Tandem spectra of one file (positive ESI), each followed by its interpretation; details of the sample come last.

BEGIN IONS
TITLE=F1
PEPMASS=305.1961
73.029 19 C3H5O2+
80.055 15
88.022 12
89.060 100 C4H9O2+
97.065 33 C6H9O+
101.060 42 C5H9O2+
103.040 29 C4H7O3+
109.065 20 C7H9O+
111.045 12 C6H7O2+
115.076 29 C6H11O2+
121.102 15 C9H13+
123.081 19 C8H11O+
125.060 15 C7H9O2+
127.076 56 C7H11O2+
133.086 42 C6H13O3+
139.112 27 C9H15O+
165.091 18 C10H13O2+
167.107 24 C10H15O2+
169.086 59
183.102 14
185.118 28 C10H17O3+
251.129 17
END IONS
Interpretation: Best ion formula, uncertain: C15H29O6+. RT = 7.7 min

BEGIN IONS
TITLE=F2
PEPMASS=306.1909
88.022 18
89.060 24 C4H9O2+
95.086 8 C7H11+
97.065 29 C6H9O+
99.045 9 C5H7O2+
101.060 17 C5H9O2+
111.081 9 C7H11O+
113.060 8 C6H9O2+
115.076 22 C6H11O2+
123.081 16 C8H11O+
127.076 9 C7H11O2+
131.071 11 C6H11O3+
133.086 9 C6H13O3+
165.091 8 C10H13O2+
167.071 8 C9H11O3+
169.087 12
183.103 8
185.082 19
225.114 100 C12H17O4+ (C2H11NO2 lost)
226.066 11
243.123 11 C12H19O5+ (C2H9NO lost)
257.104 79
END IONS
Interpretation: Best ion formula, uncertain: C14H28NO6+. This scan alone may not settle the call. RT = 7.7 min

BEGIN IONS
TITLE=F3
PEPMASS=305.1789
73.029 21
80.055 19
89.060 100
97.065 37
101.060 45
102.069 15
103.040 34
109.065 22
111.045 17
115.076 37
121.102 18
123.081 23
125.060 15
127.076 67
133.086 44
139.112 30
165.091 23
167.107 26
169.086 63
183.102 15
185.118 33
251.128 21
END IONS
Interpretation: Candidate ion formulas, none certain: C15H29O4S+ 0.71. If right, neutral C15H28O4S, [M+H]+. Assuming C15H29O4S+: fragment formulas: 185.118 C10H17O3+, 183.102 C10H15O3+, 169.086 C9H13O3+, 167.107 C10H15O2+, 165.091 C10H13O2+, 139.112 C9H15O+, 127.076 C7H11O2+, 125.060 C7H9O2+, 123.081 C8H11O+, 121.102 C9H13+, 115.076 C6H11O2+, 111.045 C6H7O2+, 109.065 C7H9O+, 103.040 C4H7O3+, 101.060 C5H9O2+, 97.065 C6H9O+, 73.029 C3H5O2+. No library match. RT = 7.7 min

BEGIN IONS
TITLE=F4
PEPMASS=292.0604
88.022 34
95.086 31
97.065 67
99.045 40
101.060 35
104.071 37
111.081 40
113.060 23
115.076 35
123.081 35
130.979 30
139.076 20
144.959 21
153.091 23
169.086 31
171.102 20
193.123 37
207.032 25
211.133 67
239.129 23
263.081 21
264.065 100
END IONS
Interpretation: Losses from the precursor: CO to 264.065. Small ions: 123.081 C8H11O+, 115.076 C6H11O2+, 113.060 C6H9O2+, 111.081 C7H11O+, 104.071 C4H10NO2+, 101.060 C5H9O2+, 99.045 C5H7O2+, 97.065 C6H9O+, 95.086 C7H11+. No confident formula. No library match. RT = 7.7 min

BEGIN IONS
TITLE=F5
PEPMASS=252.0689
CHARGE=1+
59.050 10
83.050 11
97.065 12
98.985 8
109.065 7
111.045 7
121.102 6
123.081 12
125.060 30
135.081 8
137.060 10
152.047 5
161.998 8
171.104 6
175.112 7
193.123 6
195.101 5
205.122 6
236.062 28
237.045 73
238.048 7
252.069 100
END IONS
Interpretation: Ion formula C12H14NO3S+; adduct and structure open. This scan alone may not settle the call. RT = 7.7 min

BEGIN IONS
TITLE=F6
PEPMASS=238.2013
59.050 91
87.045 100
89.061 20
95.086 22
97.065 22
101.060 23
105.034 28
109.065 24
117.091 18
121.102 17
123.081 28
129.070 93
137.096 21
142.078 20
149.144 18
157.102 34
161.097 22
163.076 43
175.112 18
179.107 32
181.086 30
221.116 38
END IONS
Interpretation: No confident formula. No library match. RT = 7.7 min

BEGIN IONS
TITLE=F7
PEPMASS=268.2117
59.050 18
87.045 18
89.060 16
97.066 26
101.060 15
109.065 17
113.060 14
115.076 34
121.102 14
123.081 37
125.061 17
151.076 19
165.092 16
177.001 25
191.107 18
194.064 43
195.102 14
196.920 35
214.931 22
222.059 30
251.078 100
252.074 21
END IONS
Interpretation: Small ions: 121.102 C9H13+, 59.050 C3H7O+. No confident formula. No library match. RT = 7.7 min

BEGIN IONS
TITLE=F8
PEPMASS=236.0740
57.071 5 C4H9+
59.050 16 C3H7O+
84.960 6
95.086 5 C7H11+
97.065 4 C6H9O+
101.060 6 C5H9O2+
121.102 6 C9H13+
133.018 4
137.097 4 C9H13O+ (C3HNOS lost)
139.035 10
161.012 29
171.104 9
174.093 5
177.091 4 C11H13O2+ (CHNS lost)
179.023 16
179.067 5
179.107 9
203.095 13 C12H13NO2+•
213.923 5
218.111 5
221.051 26 C11H11NO2S+•
236.075 100 C12H14NO2S+ precursor
END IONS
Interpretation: Likely formula C12H13NO2S ([M+H]+, ion C12H14NO2S+). Class: Naphthalenes. This scan alone may not settle the call. RT = 7.8 min.
Chance of each structure for C12H13NO2S [M+H]+: 5-(dimethylamino)naphthalene-1-sulfinic acid, CN(C)c1cccc2c(S(=O)O)cccc12: 48% | other: 52%

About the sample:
Source given for the study: environmental samples
Study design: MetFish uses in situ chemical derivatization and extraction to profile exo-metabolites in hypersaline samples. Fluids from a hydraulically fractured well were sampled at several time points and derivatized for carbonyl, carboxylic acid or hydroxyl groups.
Sample: method: amino acid targeted analysis; material: fracking fluid
Data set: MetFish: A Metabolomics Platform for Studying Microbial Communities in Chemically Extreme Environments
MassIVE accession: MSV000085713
